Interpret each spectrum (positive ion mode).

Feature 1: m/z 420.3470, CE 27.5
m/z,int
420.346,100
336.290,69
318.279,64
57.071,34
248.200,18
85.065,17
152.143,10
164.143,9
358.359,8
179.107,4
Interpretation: C26H46NO3+; most likely C26H45NO3 as [M+H]+. No structure assigned.
Peak formulas, by exact mass: 57.071 C4H9+; 85.065 C5H9O+; 152.143 C10H18N+; 164.143 C11H18N+; 179.107 C11H15O2+; 248.200 C16H26NO+; 318.279 C21H36NO+; 336.290 C21H38NO2+; 420.346 C26H46NO3+ precursor

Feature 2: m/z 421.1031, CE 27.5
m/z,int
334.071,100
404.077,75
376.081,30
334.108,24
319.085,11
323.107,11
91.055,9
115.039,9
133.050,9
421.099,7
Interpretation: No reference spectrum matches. Formula candidates: C22H17N2O7+, score 0.80; C14H21N4O9S+, score 0.19. Under C22H17N2O7+: fragments: 404.077 C22H14NO7+, 376.081 C21H14NO6+, 334.108 C20H16NO4+, 334.071 C19H12NO5+, 115.039 C5H7O3+, 91.055 C7H7+. Precursor loses NH3 to 404.077.

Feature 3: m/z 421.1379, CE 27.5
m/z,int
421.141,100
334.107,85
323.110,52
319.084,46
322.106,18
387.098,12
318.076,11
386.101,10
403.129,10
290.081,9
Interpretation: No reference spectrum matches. Formula candidates: C15H25N4O8S+, score 0.11. Precursor loses H2O to 403.129, H2O + NH3 to 386.101.

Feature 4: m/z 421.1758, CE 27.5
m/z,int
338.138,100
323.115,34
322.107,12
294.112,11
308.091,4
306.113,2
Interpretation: C24H25N2O5+; most likely C24H24N2O5 as [M+H]+. No structure assigned.
Peak formulas, by exact mass: 294.112 C18H16NO3+; 308.091 C18H14NO4+; 322.107 C19H16NO4+; 323.115 C19H17NO4+•; 338.138 C20H20NO4+

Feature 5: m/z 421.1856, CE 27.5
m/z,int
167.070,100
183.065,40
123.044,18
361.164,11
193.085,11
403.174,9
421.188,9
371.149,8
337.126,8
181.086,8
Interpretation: C22H29O8+; most likely C22H28O8 as [M+H]+. No structure assigned.
Peak formulas, by exact mass: 123.044 C7H7O2+; 167.070 C9H11O3+; 181.086 C10H13O3+; 183.065 C9H11O4+; 193.085 C11H13O3+; 361.164 C20H25O6+; 371.149 C21H23O6+; 403.174 C22H27O7+; 421.188 C22H29O8+ precursor
Structure candidates for C22H28O8 [M+H]+, most likely first: COc1cc(CC2COCC2Cc2cc(OC)c(O)c(OC)c2O)cc(OC)c1O (in silico) (0.16); other (0.84)

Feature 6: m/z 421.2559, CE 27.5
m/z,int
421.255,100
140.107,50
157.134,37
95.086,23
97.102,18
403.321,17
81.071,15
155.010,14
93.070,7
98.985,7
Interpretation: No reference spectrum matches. No confident formula. By mass alone: 157.134 C8H17N2O+, 140.107 C8H14NO+, 97.102 C7H13+, 93.070 C7H9+.

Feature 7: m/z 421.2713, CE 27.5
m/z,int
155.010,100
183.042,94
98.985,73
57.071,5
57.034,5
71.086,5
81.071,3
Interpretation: Tentative composition C21H42O6P+.
Peak formulas, by exact mass: 57.034 C3H5O+; 57.071 C4H9+; 71.086 C5H11+; 98.985 H4O4P+; 155.010 C3H8O5P+; 183.042 C5H12O5P+

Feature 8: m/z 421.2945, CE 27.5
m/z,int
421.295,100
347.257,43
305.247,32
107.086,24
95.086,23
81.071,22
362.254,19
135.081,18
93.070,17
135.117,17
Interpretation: Tentative composition C25H41O5+.
Peak formulas, by exact mass: 81.071 C6H9+; 93.070 C7H9+; 95.086 C7H11+; 107.086 C8H11+; 135.081 C9H11O+; 135.117 C10H15+; 305.247 C20H33O2+; 347.257 C22H35O3+; 421.295 C25H41O5+ precursor

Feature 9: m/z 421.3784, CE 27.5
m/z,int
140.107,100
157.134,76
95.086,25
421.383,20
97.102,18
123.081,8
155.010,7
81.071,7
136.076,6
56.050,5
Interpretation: Tentative composition C26H49N2O2+.
Peak formulas, by exact mass: 56.050 C3H6N+; 81.071 C6H9+; 95.086 C7H11+; 97.102 C7H13+; 123.081 C8H11O+; 136.076 C8H10NO+; 140.107 C8H14NO+; 157.134 C8H17N2O+; 421.383 C26H49N2O2+ precursor

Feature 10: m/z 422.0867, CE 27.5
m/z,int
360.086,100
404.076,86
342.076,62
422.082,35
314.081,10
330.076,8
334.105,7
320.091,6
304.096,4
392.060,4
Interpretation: Tentative composition C22H16NO8+.
Peak formulas, by exact mass: 304.096 C19H14NO3+; 314.081 C20H12NO3+; 320.091 C19H14NO4+; 330.076 C20H12NO4+; 342.076 C21H12NO4+; 360.086 C21H14NO5+; 404.076 C22H14NO7+; 422.082 C22H16NO8+ precursor
Structure candidates for C22H15NO8 [M+H]+, most likely first: Nc1cc(-c2cc(C(=O)O)cc(C(=O)O)c2)ccc1-c1cc(C(=O)O)cc(C(=O)O)c1 (0.18); CC(O)c1c2c(c(C(=O)O)n1-c1ccccc1C(=O)O)C(=O)c1c(O)cccc1C2=O (in silico) (0.10); Nc1cc(-c2cc(C(=O)O)cc(C(=O)O)c2)cc(-c2cc(C(=O)O)cc(C(=O)O)c2)c1 (0.04); Nc1c(-c2cc(C(=O)O)cc(C(=O)O)c2)cccc1-c1cc(C(=O)O)cc(C(=O)O)c1 (0.04); other (0.64)

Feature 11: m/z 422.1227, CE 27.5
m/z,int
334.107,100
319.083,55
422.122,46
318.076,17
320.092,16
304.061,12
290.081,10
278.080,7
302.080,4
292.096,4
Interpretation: C23H20NO7+; most likely C23H19NO7 as [M+H]+. No structure assigned.
Peak formulas, by exact mass: 290.081 C18H12NO3+; 304.061 C18H10NO4+; 318.076 C19H12NO4+; 319.083 C19H13NO4+•; 320.092 C19H14NO4+; 334.107 C20H16NO4+; 422.122 C23H20NO7+ precursor

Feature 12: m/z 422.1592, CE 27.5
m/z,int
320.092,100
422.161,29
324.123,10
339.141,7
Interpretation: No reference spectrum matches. Formula candidates: C16H28N3O8S+, score 0.35.

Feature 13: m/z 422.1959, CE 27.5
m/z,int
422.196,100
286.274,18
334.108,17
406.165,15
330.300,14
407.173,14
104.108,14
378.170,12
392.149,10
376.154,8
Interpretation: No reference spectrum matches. No confident formula. Precursor loses C2H6O to 376.154. By mass alone: 104.108 C5H14NO+. Possible markers: 104.108 (choline).

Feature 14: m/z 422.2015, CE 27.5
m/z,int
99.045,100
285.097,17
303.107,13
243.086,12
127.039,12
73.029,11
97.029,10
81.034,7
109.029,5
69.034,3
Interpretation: Tentative composition C18H32NO10+.
Peak formulas, by exact mass: 73.029 C3H5O2+; 81.034 C5H5O+; 97.029 C5H5O2+; 99.045 C5H7O2+; 109.029 C6H5O2+; 127.039 C6H7O3+; 243.086 C11H15O6+; 303.107 C13H19O8+

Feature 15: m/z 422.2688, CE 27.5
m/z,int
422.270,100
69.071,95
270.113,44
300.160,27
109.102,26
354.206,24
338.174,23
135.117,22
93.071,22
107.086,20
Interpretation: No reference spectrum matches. No confident formula. Precursor loses C5H8 to 354.206. By mass alone: 135.117 C10H15+, 109.102 C8H13+, 107.086 C8H11+, 93.071 C7H9+.

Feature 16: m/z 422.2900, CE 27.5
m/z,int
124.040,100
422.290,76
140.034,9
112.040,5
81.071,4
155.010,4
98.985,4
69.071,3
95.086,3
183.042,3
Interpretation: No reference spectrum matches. Formula candidates: C24H40NO5+, score 0.85. Under C24H40NO5+: main product ions: 140.034 C6H6NO3+, 124.040 C6H6NO2+, 112.040 C5H6NO2+, 81.071 C6H9+.

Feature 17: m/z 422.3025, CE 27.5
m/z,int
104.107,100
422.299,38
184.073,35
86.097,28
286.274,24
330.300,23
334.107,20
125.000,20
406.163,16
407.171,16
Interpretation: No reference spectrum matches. Formula candidates: C21H45NO5P+, score 0.18. By mass alone: 104.107 C5H14NO+, 86.097 C5H12N+. Possible markers: 104.107 (choline).

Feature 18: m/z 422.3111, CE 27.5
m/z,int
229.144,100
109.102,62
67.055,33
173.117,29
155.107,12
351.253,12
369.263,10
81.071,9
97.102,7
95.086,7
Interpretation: C21H44NO7+; most likely C21H40O7 as [M+NH4]+. No structure assigned. Class: Fatty Acyls.
Peak formulas, by exact mass: 67.055 C5H7+; 81.071 C6H9+; 95.086 C7H11+; 97.102 C7H13+; 109.102 C8H13+; 155.107 C9H15O2+; 173.117 C9H17O3+; 229.144 C12H21O4+; 351.253 C21H35O4+; 369.263 C21H37O5+

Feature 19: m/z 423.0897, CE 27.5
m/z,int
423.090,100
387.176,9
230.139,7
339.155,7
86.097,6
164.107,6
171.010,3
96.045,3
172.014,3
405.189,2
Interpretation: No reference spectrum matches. No confident formula. By mass alone: 96.045 C5H6NO+, 86.097 C5H12N+. Possible markers: 86.097 (leucine or isoleucine immonium).

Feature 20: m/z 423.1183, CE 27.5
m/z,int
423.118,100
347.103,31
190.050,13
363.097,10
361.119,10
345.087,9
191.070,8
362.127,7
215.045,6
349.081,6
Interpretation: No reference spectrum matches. Formula candidates: C22H19N2O7+, score 0.67. Top candidate: [M+H]+ of C22H18N2O7. Under C22H19N2O7+: peaks explained: 363.097 C20H15N2O5+, 361.119 C21H17N2O4+, 349.081 C19H13N2O5+, 347.103 C20H15N2O4+, 345.087 C20H13N2O4+, 215.045 C11H7N2O3+, 191.070 C11H11O3+, 190.050 C10H8NO3+. Precursor loses C2H4O2 to 363.097.

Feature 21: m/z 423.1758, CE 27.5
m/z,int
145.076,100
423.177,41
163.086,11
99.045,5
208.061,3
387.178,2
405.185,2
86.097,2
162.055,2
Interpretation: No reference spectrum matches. Formula candidates: C20H27N2O8+, score 0.75. Top candidate: [M+H]+ of C20H26N2O8. Under C20H27N2O8+: main product ions: 163.086 C9H11N2O+, 145.076 C9H9N2+, 99.045 C5H7O2+.

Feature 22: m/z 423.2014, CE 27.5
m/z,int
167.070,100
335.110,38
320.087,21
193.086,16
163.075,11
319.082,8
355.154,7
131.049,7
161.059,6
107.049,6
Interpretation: Tentatively 5,5'-Dimethoxysecoisolariciresinol, COc1cc(CC(CO)C(CO)Cc2cc(OC)c(O)c(OC)c2)cc(OC)c1O (C22H30O8, [M+H]+). Class: Dibenzylbutane lignans.
Peak formulas, by exact mass: 107.049 C7H7O+; 131.049 C9H7O+; 161.059 C10H9O2+; 163.075 C10H11O2+; 167.070 C9H11O3+; 193.086 C11H13O3+; 355.154 C21H23O5+
Structure candidates for C22H30O8 [M+H]+, most likely first: 5,5'-Dimethoxysecoisolariciresinol, COc1cc(CC(CO)C(CO)Cc2cc(OC)c(O)c(OC)c2)cc(OC)c1O (0.52); COc1cc(CC(O)C(O)CC(O)CCc2cc(OC)c(O)c(OC)c2)ccc1O (0.04); other (0.44)

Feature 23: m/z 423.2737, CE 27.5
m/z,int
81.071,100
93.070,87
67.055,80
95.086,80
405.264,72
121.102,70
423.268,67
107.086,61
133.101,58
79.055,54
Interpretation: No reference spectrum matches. No confident formula. Precursor loses H2O to 405.264. By mass alone: 133.101 C10H13+, 121.102 C9H13+, 107.086 C8H11+, 95.086 C7H11+, 93.070 C7H9+, 79.055 C6H7+.

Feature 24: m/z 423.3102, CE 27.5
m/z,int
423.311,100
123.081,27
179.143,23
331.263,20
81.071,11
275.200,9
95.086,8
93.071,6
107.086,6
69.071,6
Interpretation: C25H43O5+; most likely C25H42O5 as [M+H]+. No structure assigned.
Peak formulas, by exact mass: 69.071 C5H9+; 81.071 C6H9+; 93.071 C7H9+; 95.086 C7H11+; 107.086 C8H11+; 123.081 C8H11O+; 179.143 C12H19O+; 275.200 C18H27O2+; 331.263 C22H35O2+; 423.311 C25H43O5+ precursor
Structure candidates for C25H42O5 [M+H]+, most likely first: CCCCCc1oc(C=CCCCCCCCCC(=O)OCC(O)CO)c(C)c1C (in silico) (0.16); other (0.84)

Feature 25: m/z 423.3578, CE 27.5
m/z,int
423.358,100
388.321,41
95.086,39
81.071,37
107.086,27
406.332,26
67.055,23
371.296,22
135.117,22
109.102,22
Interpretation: Tentative composition C25H47N2O3+.
Peak formulas, by exact mass: 67.055 C5H7+; 81.071 C6H9+; 95.086 C7H11+; 107.086 C8H11+; 109.102 C8H13+; 135.117 C10H15+; 388.321 C25H42NO2+; 406.332 C25H44NO3+; 423.358 C25H47N2O3+ precursor

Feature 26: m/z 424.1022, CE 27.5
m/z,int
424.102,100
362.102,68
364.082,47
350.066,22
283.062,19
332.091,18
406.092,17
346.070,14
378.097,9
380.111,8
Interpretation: Tentative composition C22H18NO8+.
Peak formulas, by exact mass: 332.091 C20H14NO4+; 346.070 C20H12NO5+; 350.066 C19H12NO6+; 362.102 C21H16NO5+; 364.082 C20H14NO6+; 378.097 C21H16NO6+; 406.092 C22H16NO7+; 424.102 C22H18NO8+ precursor

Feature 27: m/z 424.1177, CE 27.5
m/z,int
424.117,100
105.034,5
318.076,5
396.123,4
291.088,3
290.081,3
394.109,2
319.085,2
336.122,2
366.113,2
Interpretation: Tentative composition C26H18NO5+.
Peak formulas, by exact mass: 105.034 C7H5O+; 290.081 C18H12NO3+; 291.088 C18H13NO3+•; 318.076 C19H12NO4+; 319.085 C19H13NO4+•; 366.113 C24H16NO3+; 394.109 C25H16NO4+; 396.123 C25H18NO4+; 424.117 C26H18NO5+ precursor

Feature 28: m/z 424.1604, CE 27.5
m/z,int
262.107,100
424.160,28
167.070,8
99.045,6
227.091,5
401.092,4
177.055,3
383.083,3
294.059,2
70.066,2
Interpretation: Tentative composition C20H26NO9+.
Peak formulas, by exact mass: 99.045 C5H7O2+; 167.070 C9H11O3+; 227.091 C11H15O5+; 262.107 C14H16NO4+; 424.160 C20H26NO9+ precursor

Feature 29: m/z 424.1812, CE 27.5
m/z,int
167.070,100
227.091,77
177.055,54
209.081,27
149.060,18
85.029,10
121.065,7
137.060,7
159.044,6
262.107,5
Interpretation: [M+NH4]+ of C17H26O11; a weak lead is COc1cc(C(O)C(CO)OC2OC(CO)C(O)C(O)C2O)cc(OC)c1O or something close to it.
Peak formulas, by exact mass: 85.029 C4H5O2+; 121.065 C8H9O+; 137.060 C8H9O2+; 149.060 C9H9O2+; 159.044 C10H7O2+; 167.070 C9H11O3+; 177.055 C10H9O3+; 209.081 C11H13O4+; 227.091 C11H15O5+; 262.107 C14H16NO4+
Structure candidates for C17H26O11 [M+NH4]+, most likely first: COc1cc(C(O)C(O)CO)cc(OC)c1OC1OC(CO)C(O)C(O)C1O (0.15); COc1cc(C(O)C(CO)OC2OC(CO)C(O)C(O)C2O)cc(OC)c1O (0.13); COc1cc(C(OC2OC(CO)C(O)C(O)C2O)C(O)CO)cc(OC)c1O (0.12); COc1cc(C(O)C(O)COC2OC(CO)C(O)C(O)C2O)cc(OC)c1O (0.03); other (0.57)

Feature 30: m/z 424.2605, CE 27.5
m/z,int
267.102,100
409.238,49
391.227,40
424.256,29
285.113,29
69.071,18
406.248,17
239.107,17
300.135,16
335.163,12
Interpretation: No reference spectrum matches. No confident formula.

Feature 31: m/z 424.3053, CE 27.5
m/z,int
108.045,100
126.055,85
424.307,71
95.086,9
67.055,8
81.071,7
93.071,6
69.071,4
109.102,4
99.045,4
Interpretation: C24H42NO5+; most likely C24H41NO5 as [M+H]+. No structure assigned.
Peak formulas, by exact mass: 67.055 C5H7+; 69.071 C5H9+; 81.071 C6H9+; 93.071 C7H9+; 95.086 C7H11+; 108.045 C6H6NO+; 109.102 C8H13+; 126.055 C6H8NO2+; 424.307 C24H42NO5+ precursor

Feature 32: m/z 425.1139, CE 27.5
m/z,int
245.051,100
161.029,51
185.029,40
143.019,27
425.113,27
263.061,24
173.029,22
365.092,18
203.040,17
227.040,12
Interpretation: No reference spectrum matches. Formula candidates: C20H22N2NaO5S+, score 0.12. Precursor loses C2H4O2 to 365.092, C6H10O5 to 263.061, C6H12O6 to 245.051.

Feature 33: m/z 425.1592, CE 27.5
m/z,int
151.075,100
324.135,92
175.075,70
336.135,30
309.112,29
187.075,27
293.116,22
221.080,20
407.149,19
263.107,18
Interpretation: Tentative composition C24H25O7+.
Peak formulas, by exact mass: 151.075 C9H11O2+; 175.075 C11H11O2+; 187.075 C12H11O2+; 221.080 C12H13O4+; 263.107 C18H15O2+; 309.112 C19H17O4+; 324.135 C20H20O4+•; 336.135 C21H20O4+•; 407.149 C24H23O6+

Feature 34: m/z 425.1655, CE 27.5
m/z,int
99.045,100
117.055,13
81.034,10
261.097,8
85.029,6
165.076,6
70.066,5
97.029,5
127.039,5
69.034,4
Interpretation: Tentative composition C17H29O12+.
Peak formulas, by exact mass: 69.034 C4H5O+; 81.034 C5H5O+; 85.029 C4H5O2+; 97.029 C5H5O2+; 99.045 C5H7O2+; 117.055 C5H9O3+; 127.039 C6H7O3+; 165.076 C6H13O5+; 261.097 C11H17O7+

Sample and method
Species named by the depositors: Coptis chinensis
MS platform: Q Exactive
Dataset: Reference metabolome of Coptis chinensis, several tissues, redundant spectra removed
